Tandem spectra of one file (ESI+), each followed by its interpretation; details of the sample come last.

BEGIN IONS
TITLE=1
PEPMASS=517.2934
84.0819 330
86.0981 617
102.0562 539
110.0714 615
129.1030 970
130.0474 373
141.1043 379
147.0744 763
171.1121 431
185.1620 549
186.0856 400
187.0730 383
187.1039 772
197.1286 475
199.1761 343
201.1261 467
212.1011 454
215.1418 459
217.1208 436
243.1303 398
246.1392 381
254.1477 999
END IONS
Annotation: Fragments with one fitting formula: 110.0714 C5H8N3+. Retention 2.7 min.

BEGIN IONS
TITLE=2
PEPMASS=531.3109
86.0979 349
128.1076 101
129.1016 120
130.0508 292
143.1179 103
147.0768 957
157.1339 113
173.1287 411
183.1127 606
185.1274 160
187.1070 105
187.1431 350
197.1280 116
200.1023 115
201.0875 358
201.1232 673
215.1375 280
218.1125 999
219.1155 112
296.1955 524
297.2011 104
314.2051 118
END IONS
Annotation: Fragments with one fitting formula: 173.1287 C8H17N2O2+, 157.1339 C8H17N2O+, 147.0768 C5H11N2O3+, 143.1179 C7H15N2O+. Retention 2.8 min.

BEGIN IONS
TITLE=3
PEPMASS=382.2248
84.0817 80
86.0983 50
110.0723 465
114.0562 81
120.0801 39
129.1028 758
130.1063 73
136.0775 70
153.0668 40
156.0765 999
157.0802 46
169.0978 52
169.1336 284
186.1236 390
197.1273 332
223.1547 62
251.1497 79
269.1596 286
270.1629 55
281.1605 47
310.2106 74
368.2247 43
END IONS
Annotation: Fragments with one fitting formula: 169.1336 C9H17N2O+, 156.0765 C6H10N3O2+. Retention 2.8 min.

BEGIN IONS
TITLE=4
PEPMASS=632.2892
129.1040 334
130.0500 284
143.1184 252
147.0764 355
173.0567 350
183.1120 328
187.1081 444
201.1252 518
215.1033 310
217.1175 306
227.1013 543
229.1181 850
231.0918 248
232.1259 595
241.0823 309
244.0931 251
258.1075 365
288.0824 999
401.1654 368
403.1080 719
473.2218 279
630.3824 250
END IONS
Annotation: Fragments with one fitting formula: 147.0764 C5H11N2O3+, 130.0500 C5H8NO3+. Retention 2.8 min.

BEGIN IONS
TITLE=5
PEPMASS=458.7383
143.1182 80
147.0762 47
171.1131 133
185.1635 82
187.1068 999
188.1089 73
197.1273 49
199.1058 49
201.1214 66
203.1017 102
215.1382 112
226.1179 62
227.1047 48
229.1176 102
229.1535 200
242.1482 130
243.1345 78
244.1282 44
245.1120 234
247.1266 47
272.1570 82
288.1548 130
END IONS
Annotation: Fragments with one fitting formula: 171.1131 C8H15N2O2+, 143.1182 C7H15N2O+. Retention 2.8 min.

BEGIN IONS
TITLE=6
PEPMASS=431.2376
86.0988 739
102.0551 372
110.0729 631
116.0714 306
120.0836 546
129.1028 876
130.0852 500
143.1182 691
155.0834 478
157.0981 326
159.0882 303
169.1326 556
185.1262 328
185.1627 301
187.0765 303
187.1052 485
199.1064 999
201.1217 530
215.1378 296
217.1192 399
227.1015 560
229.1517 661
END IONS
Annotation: Fragments with one fitting formula: 143.1182 C7H15N2O+, 102.0551 C4H8NO2+. Retention 2.8 min.

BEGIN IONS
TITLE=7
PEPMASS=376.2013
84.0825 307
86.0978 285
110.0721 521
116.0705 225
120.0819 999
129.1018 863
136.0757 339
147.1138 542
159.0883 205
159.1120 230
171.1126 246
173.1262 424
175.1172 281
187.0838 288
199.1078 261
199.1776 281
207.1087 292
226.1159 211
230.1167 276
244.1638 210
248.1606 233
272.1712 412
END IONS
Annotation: Fragments with one fitting formula: 171.1126 C8H15N2O2+, 136.0757 C8H10NO+, 129.1018 C6H13N2O+, 116.0705 C5H10NO2+. Retention 2.8 min.

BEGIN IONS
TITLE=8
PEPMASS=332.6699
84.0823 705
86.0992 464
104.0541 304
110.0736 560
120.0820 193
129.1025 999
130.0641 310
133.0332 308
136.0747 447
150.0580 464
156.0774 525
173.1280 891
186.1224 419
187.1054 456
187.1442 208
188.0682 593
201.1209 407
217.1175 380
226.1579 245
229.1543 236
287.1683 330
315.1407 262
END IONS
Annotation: Fragments with one fitting formula: 129.1025 C6H13N2O+. Retention 2.8 min.

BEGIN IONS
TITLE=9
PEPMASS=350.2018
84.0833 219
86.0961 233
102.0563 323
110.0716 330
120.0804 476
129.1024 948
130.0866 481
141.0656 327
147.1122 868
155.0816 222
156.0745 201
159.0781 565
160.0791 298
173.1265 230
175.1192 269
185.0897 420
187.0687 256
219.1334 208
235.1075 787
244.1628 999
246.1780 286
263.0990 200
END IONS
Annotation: Fragments with one fitting formula: 155.0816 C7H11N2O2+, 147.1122 C6H15N2O2+, 141.0656 C6H9N2O2+, 130.0866 C6H12NO2+, 129.1024 C6H13N2O+, 120.0804 C8H10N+, 86.0961 C5H12N+. Retention 2.8 min.

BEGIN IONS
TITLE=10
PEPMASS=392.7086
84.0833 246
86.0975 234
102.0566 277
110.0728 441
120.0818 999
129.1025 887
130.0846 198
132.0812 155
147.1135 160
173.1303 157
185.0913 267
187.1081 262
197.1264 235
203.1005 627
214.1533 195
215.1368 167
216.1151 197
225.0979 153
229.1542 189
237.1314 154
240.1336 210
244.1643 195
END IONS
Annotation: Fragments with one fitting formula: 132.0812 C9H10N+, 129.1025 C6H13N2O+. Retention 2.8 min.

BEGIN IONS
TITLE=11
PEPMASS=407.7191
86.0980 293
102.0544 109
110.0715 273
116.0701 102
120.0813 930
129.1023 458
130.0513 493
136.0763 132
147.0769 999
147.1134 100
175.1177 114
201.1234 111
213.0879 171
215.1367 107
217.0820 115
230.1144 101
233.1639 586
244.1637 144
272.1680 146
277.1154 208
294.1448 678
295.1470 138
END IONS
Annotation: Fragments with one fitting formula: 147.0769 C5H11N2O3+, 129.1023 C6H13N2O+, 120.0813 C8H10N+, 116.0701 C5H10NO2+, 110.0715 C5H8N3+, 102.0544 C4H8NO2+. Retention 2.8 min.

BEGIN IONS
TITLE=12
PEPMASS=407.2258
86.0987 371
102.0559 158
110.0739 158
120.0818 857
129.1025 353 C6H13N2O+
130.0500 500 C5H8NO3+
136.0753 99 C8H10NO+
147.0764 999 C5H11N2O3+
147.1102 115
156.0765 197 C6H10N3O2+
169.0990 98
215.1376 239
226.1558 96
230.1155 95
233.1655 685 C14H21N2O+
234.1649 197
244.1632 327
261.1623 135
272.1704 202
277.1187 137 C14H17N2O4+
294.1437 675 C14H20N3O4+
295.1488 175
END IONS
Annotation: Tentative composition C20H31N4O5+. This scan alone may not settle the call. Retention 2.8 min.
Candidates for C20H30N4O5 [M+H]+, with the chance of each: Leu-Phe-Gln, CC(C)CC(N)C(=O)NC(Cc1ccccc1)C(=O)NC(CCC(N)=O)C(=O)O, p=0.07; Phe-Leu-Gln, CC(C)CC(NC(=O)C(N)Cc1ccccc1)C(=O)NC(CCC(N)=O)C(=O)O, p=0.06; Ile-Phe-Gln, CCC(C)C(N)C(=O)NC(Cc1ccccc1)C(=O)NC(CCC(N)=O)C(=O)O, p=0.05; Phe-Ile-Gln, CCC(C)C(NC(=O)C(N)Cc1ccccc1)C(=O)NC(CCC(N)=O)C(=O)O, p=0.03; not listed, p=0.79

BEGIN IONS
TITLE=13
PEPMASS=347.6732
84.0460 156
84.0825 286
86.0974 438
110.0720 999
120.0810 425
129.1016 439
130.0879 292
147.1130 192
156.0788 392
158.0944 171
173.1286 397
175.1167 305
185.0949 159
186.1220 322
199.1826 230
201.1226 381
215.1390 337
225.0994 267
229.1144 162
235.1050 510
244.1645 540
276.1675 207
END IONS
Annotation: Fragments with one fitting formula: 147.1130 C6H15N2O2+, 120.0810 C8H10N+. Retention 2.8 min.

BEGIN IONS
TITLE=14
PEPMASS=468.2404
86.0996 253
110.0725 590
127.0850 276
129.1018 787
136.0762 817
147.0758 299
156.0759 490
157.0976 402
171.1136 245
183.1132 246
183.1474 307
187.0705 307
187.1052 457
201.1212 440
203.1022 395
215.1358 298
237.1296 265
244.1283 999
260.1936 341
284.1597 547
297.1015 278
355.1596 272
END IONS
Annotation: Fragments with one fitting formula: 157.0976 C7H13N2O2+, 147.0758 C5H11N2O3+, 129.1018 C6H13N2O+. Retention 2.8 min.

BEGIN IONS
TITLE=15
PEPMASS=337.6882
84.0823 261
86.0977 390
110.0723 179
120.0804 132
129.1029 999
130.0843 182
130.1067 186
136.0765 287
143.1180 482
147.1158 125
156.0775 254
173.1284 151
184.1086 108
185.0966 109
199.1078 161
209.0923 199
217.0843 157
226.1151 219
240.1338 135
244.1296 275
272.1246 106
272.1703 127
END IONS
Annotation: Fragments with one fitting formula: 120.0804 C8H10N+. Retention 2.8 min.

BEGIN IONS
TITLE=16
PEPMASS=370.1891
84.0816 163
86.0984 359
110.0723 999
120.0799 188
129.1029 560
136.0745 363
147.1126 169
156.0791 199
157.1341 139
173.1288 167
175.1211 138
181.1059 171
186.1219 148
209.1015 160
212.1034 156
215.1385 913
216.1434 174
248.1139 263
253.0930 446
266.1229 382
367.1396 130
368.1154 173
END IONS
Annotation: Fragments with one fitting formula: 173.1288 C8H17N2O2+, 147.1126 C6H15N2O2+. Retention 2.9 min.

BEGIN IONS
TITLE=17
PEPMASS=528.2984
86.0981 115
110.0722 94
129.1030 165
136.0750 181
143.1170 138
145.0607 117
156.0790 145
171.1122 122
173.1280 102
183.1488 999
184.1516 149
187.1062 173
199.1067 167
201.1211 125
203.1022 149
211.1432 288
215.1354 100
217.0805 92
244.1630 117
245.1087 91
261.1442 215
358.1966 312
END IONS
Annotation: Fragments with one fitting formula: 173.1280 C8H17N2O2+, 145.0607 C5H9N2O3+. Retention 2.9 min.

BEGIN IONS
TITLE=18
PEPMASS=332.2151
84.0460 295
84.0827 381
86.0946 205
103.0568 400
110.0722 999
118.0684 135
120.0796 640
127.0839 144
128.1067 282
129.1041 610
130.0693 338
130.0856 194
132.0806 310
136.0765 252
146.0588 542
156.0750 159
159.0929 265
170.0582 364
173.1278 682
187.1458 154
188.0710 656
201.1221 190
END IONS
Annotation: Tentative composition C15H30N3O5+. This scan alone may not settle the call. Retention 2.9 min.

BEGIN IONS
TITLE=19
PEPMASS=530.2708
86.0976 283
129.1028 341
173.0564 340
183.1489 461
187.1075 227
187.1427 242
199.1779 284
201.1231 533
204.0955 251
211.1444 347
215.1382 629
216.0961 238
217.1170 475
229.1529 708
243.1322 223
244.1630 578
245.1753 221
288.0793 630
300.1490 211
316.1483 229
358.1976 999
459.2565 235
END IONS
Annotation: Unknown. Retention 2.9 min.

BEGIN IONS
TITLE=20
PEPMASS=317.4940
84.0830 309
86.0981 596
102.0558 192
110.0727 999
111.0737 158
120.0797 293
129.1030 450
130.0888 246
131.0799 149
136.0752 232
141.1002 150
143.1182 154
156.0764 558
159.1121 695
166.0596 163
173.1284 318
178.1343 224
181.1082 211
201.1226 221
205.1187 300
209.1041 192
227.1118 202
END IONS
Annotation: Unassigned. Retention 2.9 min.

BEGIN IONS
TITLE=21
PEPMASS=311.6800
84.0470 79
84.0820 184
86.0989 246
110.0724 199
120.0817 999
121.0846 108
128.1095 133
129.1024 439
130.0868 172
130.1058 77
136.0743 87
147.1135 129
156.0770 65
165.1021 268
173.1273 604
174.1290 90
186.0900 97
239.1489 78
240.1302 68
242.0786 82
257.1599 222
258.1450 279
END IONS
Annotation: Unassigned. Retention 3.0 min.

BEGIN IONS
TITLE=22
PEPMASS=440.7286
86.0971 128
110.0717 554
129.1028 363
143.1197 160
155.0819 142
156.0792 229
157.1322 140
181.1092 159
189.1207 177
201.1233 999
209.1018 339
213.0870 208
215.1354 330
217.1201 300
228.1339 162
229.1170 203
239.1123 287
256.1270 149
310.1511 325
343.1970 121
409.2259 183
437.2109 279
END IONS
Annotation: Fragments with one fitting formula: 155.0819 C7H11N2O2+. Retention 3.0 min.

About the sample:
Organism: Mus musculus
Instrument: maXis 4G
Preparation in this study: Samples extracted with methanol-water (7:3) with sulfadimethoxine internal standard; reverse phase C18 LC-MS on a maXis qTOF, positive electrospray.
Extract: methanol-water (7:3)
Treatment: glycocholic acid gavage
Material: duodenum
Data set: Bile acids gavage experiment
